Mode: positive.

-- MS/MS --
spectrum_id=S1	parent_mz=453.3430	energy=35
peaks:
101.136   9%
114.091   26% C6H12NO+
114.996   9%
209.164   25% C12H21N2O+
226.190   9% C12H24N3O+
318.791   13%
322.248   27% C18H32N3O2+ loss of C6H13NO2
355.697   10%
395.361   10%
421.741   8%
434.799   9%
435.332   26% C24H43N4O3+ loss of H2O
453.343   100% C24H45N4O4+ (precursor)
Composition C24H45N4O4+; not identified further. Likely class: Lactams. A better scan would help confirm this. Confidence 0.97. Observed at 3.7 min.

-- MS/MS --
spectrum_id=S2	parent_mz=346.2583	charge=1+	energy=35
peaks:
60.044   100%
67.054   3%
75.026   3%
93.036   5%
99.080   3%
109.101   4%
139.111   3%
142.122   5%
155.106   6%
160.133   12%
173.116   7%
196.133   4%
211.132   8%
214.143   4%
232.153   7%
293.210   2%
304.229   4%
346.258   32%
Formula candidates: C18H36NO5+ (score 0.87, explains 78%). If right, neutral C18H35NO5, [M+H]+. If C18H36NO5+: peaks explained: 232.153 C11H22NO4+, 173.116 C9H17O3+, 160.133 C8H18NO2+, 155.106 C9H15O2+, 142.122 C8H16NO+, 109.101 C8H13+, 60.044 C2H6NO+. Observed at 3.7 min.

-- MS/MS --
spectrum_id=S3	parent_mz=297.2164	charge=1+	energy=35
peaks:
67.054   30% C5H7+
70.065   26% C4H8N+
72.080   100% C4H10N+
81.070   35% C6H9+
98.963   26%
246.239   23%
251.234   24%
278.941   29%
280.190   29%
297.217   53% C16H29N2O3+ (precursor)
Composition C16H29N2O3+; not identified further. Confidence 0.94. The spectrum may be mixed. Observed at 3.7 min.
Chance of each structure for C16H25NO3 [M+NH4]+: Moxisylyte, CC(=O)Oc1cc(C(C)C)c(OCCN(C)C)cc1C 30%; not listed 70%

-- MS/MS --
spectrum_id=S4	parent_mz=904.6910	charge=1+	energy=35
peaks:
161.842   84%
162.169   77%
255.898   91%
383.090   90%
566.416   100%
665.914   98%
Ion formula probably C46H98NO15+. A better scan would help confirm this. Much of the strong signal is not assigned to this ion. Observed at 3.7 min.

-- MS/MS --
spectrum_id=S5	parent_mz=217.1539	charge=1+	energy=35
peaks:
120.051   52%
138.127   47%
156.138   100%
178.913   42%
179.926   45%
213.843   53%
Ion formula probably C10H21N2O3+. Observed at 3.7 min.

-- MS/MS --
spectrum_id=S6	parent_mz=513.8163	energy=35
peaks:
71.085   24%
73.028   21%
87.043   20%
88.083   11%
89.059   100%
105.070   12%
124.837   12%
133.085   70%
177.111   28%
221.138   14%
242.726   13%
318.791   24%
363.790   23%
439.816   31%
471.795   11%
Reads as inorganic or metal-containing ion. A better scan would help confirm this. Confidence 0.78. The spectrum may be mixed. Observed at 3.7 min.

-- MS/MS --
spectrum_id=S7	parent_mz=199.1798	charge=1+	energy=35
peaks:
55.054   100% C4H7+ loss of C7H16N2O
72.963   28%
79.054   44% C6H7+ loss of C5H16N2O
124.111   51% C8H14N+ loss of C3H9NO
136.076   31%
183.148   60% C10H19N2O+ loss of CH4
Ion formula probably C11H23N2O+. Confidence 0.84. Observed at 3.7 min.
Chance of each structure for C11H22N2O [M+H]+: COC1CCC2NC(C)C(C)NC2C1 20%; 2-octylaziridine-1-carboxamide, CCCCCCCCC1CN1C(N)=O 5%; not listed 75%

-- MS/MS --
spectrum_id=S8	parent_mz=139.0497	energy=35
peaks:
68.049   12% C4H6N+ loss of C2HNO2
72.080   10%
93.044   64% C5H5N2+ loss of CH2O2
95.060   16% C5H7N2+ loss of CO2
98.984   15%
121.039   100% C6H5N2O+ loss of H2O
123.091   12%
124.099   9%
139.050   58% C6H7N2O2+ (precursor)
[M+H]+ of C6H6N2O2; best candidate, uncertain: Urocanic acid, O=C(O)C=Cc1cnc[nH]1. Confidence 0.64. Observed at 3.7 min.
Chance of each structure for C6H6N2O2 [M+H]+: Urocanic acid, O=C(O)C=Cc1cnc[nH]1 64%; not listed 36%

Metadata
Organism: Homo sapiens
Instrument: Obitrap ID-X Tribrid
Study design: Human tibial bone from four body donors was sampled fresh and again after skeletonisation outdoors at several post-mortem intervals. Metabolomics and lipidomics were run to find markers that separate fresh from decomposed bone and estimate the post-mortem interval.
Time: 872 days post-mortem
Method: HILIC, positive ESI, metabolomics
Decomposition stage: Skeletonised
Clinical group: deceased body donor
Material: tibial bone
Title: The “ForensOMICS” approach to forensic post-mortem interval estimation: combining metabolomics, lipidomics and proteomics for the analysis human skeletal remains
